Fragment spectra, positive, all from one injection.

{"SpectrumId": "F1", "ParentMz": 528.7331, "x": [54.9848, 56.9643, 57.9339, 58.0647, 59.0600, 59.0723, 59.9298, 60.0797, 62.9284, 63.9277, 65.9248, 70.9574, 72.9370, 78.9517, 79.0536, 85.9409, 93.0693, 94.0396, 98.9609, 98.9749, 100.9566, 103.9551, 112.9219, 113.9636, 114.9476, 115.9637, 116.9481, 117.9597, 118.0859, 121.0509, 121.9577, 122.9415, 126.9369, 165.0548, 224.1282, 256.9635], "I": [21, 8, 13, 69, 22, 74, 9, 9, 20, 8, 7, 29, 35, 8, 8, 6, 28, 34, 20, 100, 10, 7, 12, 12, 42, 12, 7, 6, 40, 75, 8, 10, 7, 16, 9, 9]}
Reads as inorganic or metal-containing ion. Confidence 0.80. Eluted at 23.3 min.

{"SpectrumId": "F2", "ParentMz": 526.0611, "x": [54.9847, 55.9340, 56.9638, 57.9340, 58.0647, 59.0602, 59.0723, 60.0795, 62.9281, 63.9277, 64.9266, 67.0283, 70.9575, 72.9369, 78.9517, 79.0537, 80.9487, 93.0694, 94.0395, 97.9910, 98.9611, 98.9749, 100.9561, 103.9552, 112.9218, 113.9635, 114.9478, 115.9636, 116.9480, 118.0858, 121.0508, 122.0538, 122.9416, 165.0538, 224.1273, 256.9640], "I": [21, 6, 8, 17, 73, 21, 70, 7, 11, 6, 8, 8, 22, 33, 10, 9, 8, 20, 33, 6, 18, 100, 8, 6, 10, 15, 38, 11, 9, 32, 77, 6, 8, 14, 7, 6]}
Reads as inorganic or metal-containing ion. Confidence 0.65. Eluted at 23.3 min.

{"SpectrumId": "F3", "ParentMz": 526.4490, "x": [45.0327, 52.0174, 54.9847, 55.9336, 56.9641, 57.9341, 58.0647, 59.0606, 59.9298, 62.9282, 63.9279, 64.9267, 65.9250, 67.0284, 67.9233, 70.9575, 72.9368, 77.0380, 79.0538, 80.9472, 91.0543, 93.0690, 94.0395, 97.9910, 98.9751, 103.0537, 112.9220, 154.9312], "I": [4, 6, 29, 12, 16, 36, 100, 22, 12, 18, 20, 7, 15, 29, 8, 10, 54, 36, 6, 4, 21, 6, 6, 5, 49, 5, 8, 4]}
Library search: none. No formula scored well. Fragments with one fitting formula: 91.0543 C7H7+, 59.0606 C2H7N2+. Often a marker: 91.0543 (benzyl or tropylium); isomers are possible. Eluted at 23.3 min.

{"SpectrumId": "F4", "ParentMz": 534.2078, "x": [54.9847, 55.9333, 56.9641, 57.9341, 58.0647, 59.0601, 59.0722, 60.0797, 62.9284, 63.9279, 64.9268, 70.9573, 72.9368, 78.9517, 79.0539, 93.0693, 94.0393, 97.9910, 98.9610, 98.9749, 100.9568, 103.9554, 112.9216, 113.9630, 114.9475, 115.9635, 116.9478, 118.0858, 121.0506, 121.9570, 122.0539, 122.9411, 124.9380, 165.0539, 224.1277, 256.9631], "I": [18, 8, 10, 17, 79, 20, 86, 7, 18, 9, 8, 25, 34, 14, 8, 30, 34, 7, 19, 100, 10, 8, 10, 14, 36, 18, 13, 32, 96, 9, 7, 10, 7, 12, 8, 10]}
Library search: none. No formula scored well. Fragments with one fitting formula: 79.0539 C6H7+, 59.0601 C2H7N2+, 58.0647 C3H8N+. Eluted at 23.3 min.

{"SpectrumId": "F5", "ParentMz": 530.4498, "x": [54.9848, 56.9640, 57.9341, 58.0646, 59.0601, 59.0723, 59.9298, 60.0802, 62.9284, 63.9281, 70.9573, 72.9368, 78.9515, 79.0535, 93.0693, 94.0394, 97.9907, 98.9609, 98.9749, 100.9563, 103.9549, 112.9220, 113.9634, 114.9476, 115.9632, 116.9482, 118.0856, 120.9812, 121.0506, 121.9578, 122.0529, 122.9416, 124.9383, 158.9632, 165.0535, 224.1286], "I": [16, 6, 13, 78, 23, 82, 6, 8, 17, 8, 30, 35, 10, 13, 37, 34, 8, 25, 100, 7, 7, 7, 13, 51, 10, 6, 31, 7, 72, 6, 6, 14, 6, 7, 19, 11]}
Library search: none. No formula scored well. Fragments with one fitting formula: 59.0601 C2H7N2+. Eluted at 23.4 min.

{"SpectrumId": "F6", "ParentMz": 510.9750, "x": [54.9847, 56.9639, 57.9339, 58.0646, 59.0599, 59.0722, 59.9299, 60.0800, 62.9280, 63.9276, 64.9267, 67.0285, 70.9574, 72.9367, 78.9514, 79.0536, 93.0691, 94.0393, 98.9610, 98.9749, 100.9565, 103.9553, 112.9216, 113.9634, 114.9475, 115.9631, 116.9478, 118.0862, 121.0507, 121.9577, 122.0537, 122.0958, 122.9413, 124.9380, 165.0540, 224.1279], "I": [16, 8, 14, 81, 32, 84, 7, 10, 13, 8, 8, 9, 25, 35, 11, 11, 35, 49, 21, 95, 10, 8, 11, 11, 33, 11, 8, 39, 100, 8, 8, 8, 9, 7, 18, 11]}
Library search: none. No formula scored well. Fragments with one fitting formula: 118.0862 C5H12NO2+. Eluted at 23.4 min.

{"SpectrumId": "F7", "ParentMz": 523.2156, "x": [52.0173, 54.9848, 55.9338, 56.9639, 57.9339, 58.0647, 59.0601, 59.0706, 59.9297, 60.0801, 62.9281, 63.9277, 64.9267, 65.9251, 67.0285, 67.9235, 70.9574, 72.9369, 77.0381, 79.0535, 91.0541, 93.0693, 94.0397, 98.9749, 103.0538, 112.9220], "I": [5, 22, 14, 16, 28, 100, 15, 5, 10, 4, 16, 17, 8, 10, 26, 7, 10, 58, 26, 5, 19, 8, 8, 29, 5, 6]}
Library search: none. No formula scored well. Fragments with one fitting formula: 94.0397 C4H4N3+, 91.0541 C7H7+, 59.0601 C2H7N2+. Often a marker: 91.0541 (benzyl or tropylium); isomers are possible. Eluted at 23.4 min.

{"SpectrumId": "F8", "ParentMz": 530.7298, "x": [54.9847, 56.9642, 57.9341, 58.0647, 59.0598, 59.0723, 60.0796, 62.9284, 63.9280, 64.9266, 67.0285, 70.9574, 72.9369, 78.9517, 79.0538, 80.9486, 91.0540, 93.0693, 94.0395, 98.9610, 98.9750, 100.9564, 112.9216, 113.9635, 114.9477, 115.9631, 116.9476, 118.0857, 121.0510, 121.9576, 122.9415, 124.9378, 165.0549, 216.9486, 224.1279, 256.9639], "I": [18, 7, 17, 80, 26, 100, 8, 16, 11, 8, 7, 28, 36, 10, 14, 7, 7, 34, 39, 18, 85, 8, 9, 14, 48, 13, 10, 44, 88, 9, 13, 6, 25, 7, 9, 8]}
Reads as inorganic or metal-containing ion. Confidence 0.80. Eluted at 23.4 min.

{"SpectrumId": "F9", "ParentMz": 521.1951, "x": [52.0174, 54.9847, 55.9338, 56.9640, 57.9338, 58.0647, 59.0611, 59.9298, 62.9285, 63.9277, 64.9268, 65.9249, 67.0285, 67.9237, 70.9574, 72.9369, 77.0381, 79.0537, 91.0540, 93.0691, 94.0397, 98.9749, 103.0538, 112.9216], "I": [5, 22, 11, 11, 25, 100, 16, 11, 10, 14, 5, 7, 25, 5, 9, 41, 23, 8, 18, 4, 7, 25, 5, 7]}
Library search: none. No formula scored well. Fragments with one fitting formula: 94.0397 C4H4N3+, 91.0540 C7H7+. Often a marker: 91.0540 (benzyl or tropylium); isomers are possible. Eluted at 23.5 min.

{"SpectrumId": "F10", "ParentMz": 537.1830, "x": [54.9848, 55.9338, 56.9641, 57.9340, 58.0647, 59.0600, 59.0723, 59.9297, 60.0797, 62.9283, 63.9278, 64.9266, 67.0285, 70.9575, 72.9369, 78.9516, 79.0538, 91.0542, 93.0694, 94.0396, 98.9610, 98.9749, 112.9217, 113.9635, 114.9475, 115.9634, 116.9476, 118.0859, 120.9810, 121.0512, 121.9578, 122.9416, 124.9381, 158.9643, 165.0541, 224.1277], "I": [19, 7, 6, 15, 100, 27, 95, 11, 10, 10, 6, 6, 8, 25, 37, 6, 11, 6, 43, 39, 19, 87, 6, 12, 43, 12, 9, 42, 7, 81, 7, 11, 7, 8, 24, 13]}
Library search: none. No formula scored well. Fragments with one fitting formula: 118.0859 C5H12NO2+, 91.0542 C7H7+, 59.0600 C2H7N2+. Eluted at 23.5 min.

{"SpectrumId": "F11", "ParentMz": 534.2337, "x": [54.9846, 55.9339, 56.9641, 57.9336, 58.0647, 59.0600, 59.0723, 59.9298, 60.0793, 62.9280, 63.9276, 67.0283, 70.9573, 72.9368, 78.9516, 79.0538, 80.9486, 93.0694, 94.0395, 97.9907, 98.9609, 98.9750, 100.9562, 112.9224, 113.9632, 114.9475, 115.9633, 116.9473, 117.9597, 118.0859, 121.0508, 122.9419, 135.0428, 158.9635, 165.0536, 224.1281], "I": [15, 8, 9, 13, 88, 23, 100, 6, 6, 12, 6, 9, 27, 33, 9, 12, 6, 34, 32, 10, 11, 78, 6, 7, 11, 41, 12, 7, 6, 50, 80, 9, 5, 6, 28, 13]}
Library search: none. No formula scored well. Fragments with one fitting formula: 118.0859 C5H12NO2+, 79.0538 C6H7+, 59.0600 C2H7N2+. Eluted at 23.5 min.

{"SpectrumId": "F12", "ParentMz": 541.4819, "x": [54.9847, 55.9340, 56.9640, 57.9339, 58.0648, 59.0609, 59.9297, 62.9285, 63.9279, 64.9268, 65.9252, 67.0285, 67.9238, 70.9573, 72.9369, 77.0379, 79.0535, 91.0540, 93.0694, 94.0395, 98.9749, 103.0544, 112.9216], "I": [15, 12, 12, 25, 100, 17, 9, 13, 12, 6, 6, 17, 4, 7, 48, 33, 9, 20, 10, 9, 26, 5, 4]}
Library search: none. No formula scored well. Fragments with one fitting formula: 103.0544 C8H7+, 91.0540 C7H7+, 59.0609 C2H7N2+, 58.0648 C3H8N+. Often a marker: 91.0540 (benzyl or tropylium); isomers are possible. Eluted at 23.5 min.

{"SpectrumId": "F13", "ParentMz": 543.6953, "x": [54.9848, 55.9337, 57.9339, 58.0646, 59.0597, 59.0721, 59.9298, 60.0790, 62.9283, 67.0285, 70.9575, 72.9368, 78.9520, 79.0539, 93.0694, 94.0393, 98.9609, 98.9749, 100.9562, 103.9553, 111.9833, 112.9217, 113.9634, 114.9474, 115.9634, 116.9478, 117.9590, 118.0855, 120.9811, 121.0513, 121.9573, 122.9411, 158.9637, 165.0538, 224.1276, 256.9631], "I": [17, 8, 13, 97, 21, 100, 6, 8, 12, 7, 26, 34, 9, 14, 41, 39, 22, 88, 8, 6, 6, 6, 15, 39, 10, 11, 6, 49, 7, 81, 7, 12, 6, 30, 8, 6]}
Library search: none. No formula scored well. Fragments with one fitting formula: 79.0539 C6H7+. Eluted at 23.5 min.

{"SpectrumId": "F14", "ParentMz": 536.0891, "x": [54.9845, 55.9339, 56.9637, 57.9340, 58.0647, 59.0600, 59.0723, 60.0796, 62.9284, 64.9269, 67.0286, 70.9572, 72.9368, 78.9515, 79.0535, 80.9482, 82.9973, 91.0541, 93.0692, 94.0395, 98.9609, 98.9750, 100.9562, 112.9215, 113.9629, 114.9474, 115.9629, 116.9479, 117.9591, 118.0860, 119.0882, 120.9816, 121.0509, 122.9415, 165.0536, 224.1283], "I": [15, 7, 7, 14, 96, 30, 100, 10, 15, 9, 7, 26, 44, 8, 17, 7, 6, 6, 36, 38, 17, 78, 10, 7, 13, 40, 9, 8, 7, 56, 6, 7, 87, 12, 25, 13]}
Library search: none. No formula scored well. Fragments with one fitting formula: 118.0860 C5H12NO2+, 91.0541 C7H7+, 59.0600 C2H7N2+. Eluted at 23.6 min.

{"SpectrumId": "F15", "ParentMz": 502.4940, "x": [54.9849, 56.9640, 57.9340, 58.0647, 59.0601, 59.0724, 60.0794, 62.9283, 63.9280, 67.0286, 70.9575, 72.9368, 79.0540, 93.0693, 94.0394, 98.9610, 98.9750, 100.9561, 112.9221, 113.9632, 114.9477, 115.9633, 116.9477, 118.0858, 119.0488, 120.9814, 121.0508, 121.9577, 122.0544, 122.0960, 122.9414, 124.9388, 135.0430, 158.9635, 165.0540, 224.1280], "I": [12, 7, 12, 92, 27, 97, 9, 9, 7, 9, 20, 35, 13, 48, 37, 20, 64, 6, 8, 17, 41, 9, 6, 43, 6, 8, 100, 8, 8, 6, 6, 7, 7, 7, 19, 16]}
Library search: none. No formula scored well. Fragments with one fitting formula: 119.0488 C8H7O+, 79.0540 C6H7+, 59.0601 C2H7N2+. Eluted at 23.6 min.

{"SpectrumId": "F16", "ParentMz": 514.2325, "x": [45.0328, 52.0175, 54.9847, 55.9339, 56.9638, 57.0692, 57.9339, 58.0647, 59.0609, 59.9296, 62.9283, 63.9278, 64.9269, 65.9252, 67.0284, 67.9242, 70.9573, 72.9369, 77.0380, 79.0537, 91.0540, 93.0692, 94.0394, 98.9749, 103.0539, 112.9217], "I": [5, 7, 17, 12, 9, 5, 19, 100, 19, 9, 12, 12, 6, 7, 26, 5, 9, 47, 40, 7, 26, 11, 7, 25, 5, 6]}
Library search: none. No formula scored well. Fragments with one fitting formula: 103.0539 C8H7+, 91.0540 C7H7+, 59.0609 C2H7N2+. Often a marker: 91.0540 (benzyl or tropylium); isomers are possible. Eluted at 23.6 min.

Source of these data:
Study organism: Water
Material: drinking water passive sampler extract
Method: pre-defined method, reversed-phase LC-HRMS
